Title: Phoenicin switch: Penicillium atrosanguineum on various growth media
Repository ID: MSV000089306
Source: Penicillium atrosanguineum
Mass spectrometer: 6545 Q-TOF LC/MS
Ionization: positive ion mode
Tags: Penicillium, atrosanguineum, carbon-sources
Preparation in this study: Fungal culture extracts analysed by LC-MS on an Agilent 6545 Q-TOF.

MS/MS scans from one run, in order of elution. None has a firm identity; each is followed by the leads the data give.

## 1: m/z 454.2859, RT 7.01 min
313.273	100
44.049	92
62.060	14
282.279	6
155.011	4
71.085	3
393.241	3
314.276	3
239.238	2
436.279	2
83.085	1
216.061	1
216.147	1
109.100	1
Fragments with one fitting formula: 62.060 C2H8NO+, 44.049 C2H6N+.

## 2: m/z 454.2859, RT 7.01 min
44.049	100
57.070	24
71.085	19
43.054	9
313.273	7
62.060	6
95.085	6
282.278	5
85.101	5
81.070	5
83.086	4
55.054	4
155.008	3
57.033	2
Fragments with one fitting formula: 95.085 C7H11+, 85.101 C6H13+, 71.085 C5H11+, 62.060 C2H8NO+, 57.070 C4H9+, 44.049 C2H6N+, 43.054 C3H7+.

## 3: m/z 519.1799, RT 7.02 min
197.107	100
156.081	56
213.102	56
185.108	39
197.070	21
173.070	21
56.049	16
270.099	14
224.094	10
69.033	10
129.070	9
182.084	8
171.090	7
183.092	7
Fragments with one fitting formula: 156.081 C11H10N+, 129.070 C10H9+, 56.049 C3H6N+.

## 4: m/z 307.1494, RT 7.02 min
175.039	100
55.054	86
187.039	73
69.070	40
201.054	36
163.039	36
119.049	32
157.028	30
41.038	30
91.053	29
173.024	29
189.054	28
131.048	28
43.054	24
Fragments with one fitting formula: 69.070 C5H9+, 55.054 C4H7+, 43.054 C3H7+, 41.038 C3H5+.

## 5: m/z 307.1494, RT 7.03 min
55.054	100 <C4H7+>
175.039	100
187.038	64
163.039	48 <C9H7O3+ loss of C6H17NaO2>
191.033	47
69.070	44 <C5H9+>
173.024	43
189.054	43
201.053	43
43.054	39 <C3H7+>
79.054	32 <C6H7+>
68.997	29 <C3HO2+>
157.028	28
91.054	26 <C7H7+>
Best ion formula, uncertain: C15H24NaO5+. The call may need more than this one scan. Estimated probability 0.59.

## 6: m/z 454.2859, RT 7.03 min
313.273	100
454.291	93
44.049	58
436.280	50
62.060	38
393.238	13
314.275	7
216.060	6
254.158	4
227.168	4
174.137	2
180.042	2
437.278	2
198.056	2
Fragments with one fitting formula: 62.060 C2H8NO+, 44.049 C2H6N+.

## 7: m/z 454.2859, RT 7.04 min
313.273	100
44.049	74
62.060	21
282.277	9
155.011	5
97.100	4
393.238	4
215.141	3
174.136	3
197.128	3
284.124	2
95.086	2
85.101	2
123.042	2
Fragments with one fitting formula: 62.060 C2H8NO+, 44.049 C2H6N+.

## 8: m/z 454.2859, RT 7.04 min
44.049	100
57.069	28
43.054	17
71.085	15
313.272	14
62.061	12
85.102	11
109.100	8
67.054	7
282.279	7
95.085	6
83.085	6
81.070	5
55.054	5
Fragments with one fitting formula: 109.100 C8H13+, 95.085 C7H11+, 85.102 C6H13+, 83.085 C6H11+, 81.070 C6H9+, 71.085 C5H11+, 67.054 C5H7+, 62.061 C2H8NO+, 57.069 C4H9+, 44.049 C2H6N+, 43.054 C3H7+.

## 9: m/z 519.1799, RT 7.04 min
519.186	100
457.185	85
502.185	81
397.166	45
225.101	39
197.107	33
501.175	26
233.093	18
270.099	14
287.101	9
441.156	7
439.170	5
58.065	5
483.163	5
Fragments with one fitting formula: 58.065 C3H8N+.

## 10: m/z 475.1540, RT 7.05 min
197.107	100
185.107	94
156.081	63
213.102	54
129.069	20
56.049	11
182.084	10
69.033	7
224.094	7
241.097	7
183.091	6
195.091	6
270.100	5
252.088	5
Fragments with one fitting formula: 156.081 C11H10N+, 129.069 C10H9+, 56.049 C3H6N+.

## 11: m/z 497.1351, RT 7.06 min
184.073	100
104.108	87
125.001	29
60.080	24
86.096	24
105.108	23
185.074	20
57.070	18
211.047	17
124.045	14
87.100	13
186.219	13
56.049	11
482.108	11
Fragments with one fitting formula: 104.108 C5H14NO+, 86.096 C5H12N+, 60.080 C3H10N+, 57.070 C4H9+, 56.049 C3H6N+.

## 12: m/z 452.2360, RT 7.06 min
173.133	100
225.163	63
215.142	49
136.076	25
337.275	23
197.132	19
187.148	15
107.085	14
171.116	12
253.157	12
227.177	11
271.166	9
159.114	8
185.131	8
Fragments with one fitting formula: 173.133 C13H17+, 171.116 C13H15+, 107.085 C8H11+.

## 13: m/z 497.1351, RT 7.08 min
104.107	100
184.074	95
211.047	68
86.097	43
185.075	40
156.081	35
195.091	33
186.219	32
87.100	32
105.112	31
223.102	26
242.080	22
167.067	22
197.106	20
Fragments with one fitting formula: 156.081 C11H10N+, 104.107 C5H14NO+, 86.097 C5H12N+.

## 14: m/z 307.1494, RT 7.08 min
175.040	100
55.054	90 <C4H7+>
187.038	43
163.039	35 <C9H7O3+ loss of C6H17NaO2>
91.054	34 <C7H7+>
69.070	28 <C5H9+>
157.028	28
173.025	27
57.069	24 <C4H9+>
68.997	24 <C3HO2+>
189.055	23
103.053	22 <C8H7+>
201.055	20
41.038	20 <C3H5+>
Best ion formula, uncertain: C15H24NaO5+. The call may need more than this one scan. Estimated probability 0.56.

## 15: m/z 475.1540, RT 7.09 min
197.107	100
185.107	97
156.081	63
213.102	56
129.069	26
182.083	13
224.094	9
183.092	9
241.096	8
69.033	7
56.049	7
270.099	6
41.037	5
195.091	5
Ranked ion formulas (unconfirmed): C19H27N2O12+ (score 0.22, explains 92%). Fragments with one fitting formula: 156.081 C11H10N+, 56.049 C3H6N+, 41.037 C3H5+.

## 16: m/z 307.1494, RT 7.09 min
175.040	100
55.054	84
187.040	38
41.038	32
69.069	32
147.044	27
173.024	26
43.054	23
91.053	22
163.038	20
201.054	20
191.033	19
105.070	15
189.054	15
Fragments with one fitting formula: 105.070 C8H9+, 91.053 C7H7+, 69.069 C5H9+, 55.054 C4H7+, 43.054 C3H7+, 41.038 C3H5+.

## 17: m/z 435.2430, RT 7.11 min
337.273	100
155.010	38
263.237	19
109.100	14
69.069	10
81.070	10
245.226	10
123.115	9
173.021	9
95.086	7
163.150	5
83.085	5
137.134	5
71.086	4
Fragments with one fitting formula: 109.100 C8H13+, 95.086 C7H11+, 83.085 C6H11+, 81.070 C6H9+, 69.069 C5H9+.

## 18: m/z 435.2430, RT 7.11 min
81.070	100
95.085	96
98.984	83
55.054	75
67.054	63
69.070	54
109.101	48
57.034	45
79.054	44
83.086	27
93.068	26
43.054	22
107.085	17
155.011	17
Fragments with one fitting formula: 109.101 C8H13+, 107.085 C8H11+, 95.085 C7H11+, 83.086 C6H11+, 81.070 C6H9+, 79.054 C6H7+, 69.070 C5H9+, 67.054 C5H7+, 57.034 C3H5O+, 55.054 C4H7+, 43.054 C3H7+.

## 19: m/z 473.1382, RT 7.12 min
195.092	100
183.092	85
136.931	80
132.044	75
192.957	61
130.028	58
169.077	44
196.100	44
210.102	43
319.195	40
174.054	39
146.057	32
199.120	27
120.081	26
Fragments with one fitting formula: 120.081 C8H10N+.

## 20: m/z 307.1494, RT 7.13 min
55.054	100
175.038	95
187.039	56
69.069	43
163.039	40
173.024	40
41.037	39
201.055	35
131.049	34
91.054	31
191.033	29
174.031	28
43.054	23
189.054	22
Fragments with one fitting formula: 91.054 C7H7+, 69.069 C5H9+, 55.054 C4H7+, 43.054 C3H7+, 41.037 C3H5+.

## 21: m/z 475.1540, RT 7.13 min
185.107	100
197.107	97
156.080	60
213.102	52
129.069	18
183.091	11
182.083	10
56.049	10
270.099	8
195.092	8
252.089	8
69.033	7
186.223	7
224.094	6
Fragments with one fitting formula: 156.080 C11H10N+, 129.069 C10H9+, 56.049 C3H6N+.

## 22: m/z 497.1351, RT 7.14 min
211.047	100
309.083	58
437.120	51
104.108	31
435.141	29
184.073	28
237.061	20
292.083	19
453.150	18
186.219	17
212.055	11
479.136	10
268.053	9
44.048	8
Fragments with one fitting formula: 104.108 C5H14NO+, 44.048 C2H6N+.

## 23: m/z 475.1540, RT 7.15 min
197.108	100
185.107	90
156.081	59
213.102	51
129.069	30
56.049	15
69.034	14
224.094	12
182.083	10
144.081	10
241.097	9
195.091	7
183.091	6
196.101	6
Fragments with one fitting formula: 156.081 C11H10N+, 144.081 C10H10N+, 129.069 C10H9+, 69.034 C4H5O+, 56.049 C3H6N+.

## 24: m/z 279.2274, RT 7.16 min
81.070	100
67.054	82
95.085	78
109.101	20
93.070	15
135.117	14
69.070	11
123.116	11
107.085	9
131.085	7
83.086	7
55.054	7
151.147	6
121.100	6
Ranked ion formulas (unconfirmed): C13H31N2O4+ (score 0.28, explains 97%). Fragments with one fitting formula: 69.070 C5H9+, 67.054 C5H7+, 55.054 C4H7+.

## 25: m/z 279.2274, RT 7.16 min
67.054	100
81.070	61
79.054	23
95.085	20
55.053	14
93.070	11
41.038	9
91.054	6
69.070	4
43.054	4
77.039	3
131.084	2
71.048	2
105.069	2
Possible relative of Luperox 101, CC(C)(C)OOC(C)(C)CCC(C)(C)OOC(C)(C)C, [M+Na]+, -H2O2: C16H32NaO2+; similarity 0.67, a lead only. Fragments with one fitting formula: 79.054 C6H7+, 67.054 C5H7+, 55.053 C4H7+, 41.038 C3H5+.

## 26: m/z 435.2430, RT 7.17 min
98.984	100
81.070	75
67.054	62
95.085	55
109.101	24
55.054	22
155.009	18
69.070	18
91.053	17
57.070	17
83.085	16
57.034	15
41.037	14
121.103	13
Fragments with one fitting formula: 109.101 C8H13+, 95.085 C7H11+, 83.085 C6H11+, 81.070 C6H9+, 69.070 C5H9+, 67.054 C5H7+, 57.070 C4H9+, 57.034 C3H5O+, 55.054 C4H7+, 41.037 C3H5+.

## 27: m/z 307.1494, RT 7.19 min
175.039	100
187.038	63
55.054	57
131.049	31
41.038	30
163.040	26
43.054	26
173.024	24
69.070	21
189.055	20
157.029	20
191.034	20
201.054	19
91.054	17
Fragments with one fitting formula: 91.054 C7H7+, 69.070 C5H9+, 55.054 C4H7+, 43.054 C3H7+, 41.038 C3H5+.

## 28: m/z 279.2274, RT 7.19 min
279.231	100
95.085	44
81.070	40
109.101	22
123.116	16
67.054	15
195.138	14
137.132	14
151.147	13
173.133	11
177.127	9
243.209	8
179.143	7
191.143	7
Ranked ion formulas (unconfirmed): C13H31N2O4+ (score 0.21, explains 67%). Fragments with one fitting formula: 67.054 C5H7+.

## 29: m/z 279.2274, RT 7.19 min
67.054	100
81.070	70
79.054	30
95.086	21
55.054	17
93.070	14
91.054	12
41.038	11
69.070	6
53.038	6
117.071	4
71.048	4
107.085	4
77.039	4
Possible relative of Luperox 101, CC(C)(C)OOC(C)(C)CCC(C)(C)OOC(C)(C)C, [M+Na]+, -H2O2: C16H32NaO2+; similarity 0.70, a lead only. Ranked ion formulas (unconfirmed): C13H31N2O4+ (score 0.24, explains 83%). Fragments with one fitting formula: 79.054 C6H7+, 69.070 C5H9+, 67.054 C5H7+, 55.054 C4H7+, 53.038 C4H5+, 41.038 C3H5+.
